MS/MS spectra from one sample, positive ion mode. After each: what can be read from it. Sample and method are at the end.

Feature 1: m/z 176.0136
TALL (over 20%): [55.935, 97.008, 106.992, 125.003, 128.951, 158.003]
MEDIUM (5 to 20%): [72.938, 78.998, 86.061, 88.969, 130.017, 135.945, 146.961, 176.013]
Neutral losses: H2O to 158.003. No confident formula. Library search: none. Retention 40 s.

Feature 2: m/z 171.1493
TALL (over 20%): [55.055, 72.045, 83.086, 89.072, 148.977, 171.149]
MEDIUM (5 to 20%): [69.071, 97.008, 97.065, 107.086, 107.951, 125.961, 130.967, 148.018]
Ion C9H19N2O+, likely [M+H]+ of C9H18N2O; structure open. Retention 36 s.
Fragment ions: 55.055 C4H7+ loss of C5H12N2O; 69.071 C5H9+ loss of C4H10N2O; 72.045 C3H6NO+ loss of C6H13N; 83.086 C6H11+ loss of C3H8N2O; 89.072 C3H9N2O+ loss of C6H10; 97.065 C6H9O+ loss of C3H10N2; 107.086 C8H11+ loss of CH8N2O; 171.149 C9H19N2O+ (precursor)
Ranked candidates for C9H18N2O [M+H]+: 3-Cyclohexyl-1,1-dimethylurea, CN(C)C(=O)NC1CCCCC1 0.37; something else 0.63

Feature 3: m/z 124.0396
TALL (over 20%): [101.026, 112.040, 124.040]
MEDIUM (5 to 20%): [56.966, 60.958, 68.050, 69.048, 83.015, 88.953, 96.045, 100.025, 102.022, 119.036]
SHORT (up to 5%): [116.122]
Composition C6H6NO2+; not identified further. A better scan would help confirm this. Retention 41 s.

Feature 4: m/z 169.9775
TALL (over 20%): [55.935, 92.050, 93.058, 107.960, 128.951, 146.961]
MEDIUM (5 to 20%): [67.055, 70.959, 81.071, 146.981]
Reads as inorganic or metal-containing ion. Retention 35 s.

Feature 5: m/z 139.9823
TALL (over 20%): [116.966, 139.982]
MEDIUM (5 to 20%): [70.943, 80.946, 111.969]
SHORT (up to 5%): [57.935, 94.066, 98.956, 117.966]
Reads as inorganic or metal-containing ion. Retention 36 s.

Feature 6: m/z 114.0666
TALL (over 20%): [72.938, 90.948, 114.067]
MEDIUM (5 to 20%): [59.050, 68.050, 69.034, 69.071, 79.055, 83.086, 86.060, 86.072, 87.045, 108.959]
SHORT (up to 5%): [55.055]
Best ion formula, uncertain: C4H8N3O+. Retention 39 s.

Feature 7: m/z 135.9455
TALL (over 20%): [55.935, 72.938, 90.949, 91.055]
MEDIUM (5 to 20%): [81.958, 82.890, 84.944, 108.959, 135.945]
Reads as inorganic or metal-containing ion. Retention 38 s.

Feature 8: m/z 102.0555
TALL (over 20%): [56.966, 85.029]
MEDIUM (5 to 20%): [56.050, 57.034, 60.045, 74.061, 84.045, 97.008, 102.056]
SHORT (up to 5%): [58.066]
Ion C4H8NO2+, likely [M+H]+ of C4H7NO2; structure open. Retention 33 s.
Fragment ions: 56.050 C3H6N+ loss of CH2O2; 57.034 C3H5O+ loss of CH3NO; 60.045 C2H6NO+ loss of C2H2O; 74.061 C3H8NO+ loss of CO; 84.045 C4H6NO+ loss of H2O; 85.029 C4H5O2+ loss of NH3; 102.056 C4H8NO2+ (precursor)
Ranked candidates for C4H7NO2 [M+H]+: Acetoacetamide, CC(=O)CC(N)=O 0.27; something else 0.73

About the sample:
Organism or sample type: Mus musculus domesticus
Instrument: Q Exactive
Material: serum
Project: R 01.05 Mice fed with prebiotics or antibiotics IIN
Tags: Mice serum, antibiotics, prebiotics
Accession: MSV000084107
